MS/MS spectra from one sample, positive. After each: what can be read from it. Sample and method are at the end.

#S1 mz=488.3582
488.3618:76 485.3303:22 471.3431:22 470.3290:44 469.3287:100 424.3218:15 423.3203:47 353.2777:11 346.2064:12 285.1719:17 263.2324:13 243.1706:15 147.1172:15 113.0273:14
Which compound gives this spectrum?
Small ions: 147.1172 C11H15+. Retention time: 8.2 min.

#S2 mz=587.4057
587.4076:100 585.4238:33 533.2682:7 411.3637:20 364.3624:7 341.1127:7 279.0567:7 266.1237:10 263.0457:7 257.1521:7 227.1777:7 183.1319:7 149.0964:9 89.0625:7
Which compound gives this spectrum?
Small ions: 149.0964 C10H13O+. Retention time: 8.8 min.

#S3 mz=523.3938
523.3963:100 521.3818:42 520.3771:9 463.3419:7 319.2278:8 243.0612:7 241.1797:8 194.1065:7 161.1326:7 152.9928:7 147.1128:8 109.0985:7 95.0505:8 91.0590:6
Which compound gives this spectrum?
Small ions: 161.1326 C12H17+. Retention time: 9.7 min.

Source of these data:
Species: Homo sapiens
Acquired on: maXis
Study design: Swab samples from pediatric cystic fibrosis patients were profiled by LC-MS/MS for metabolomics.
Clinical group: pediatric cystic fibrosis
Method: maXis LC-MS/MS
Data set: Pediatric CF samples
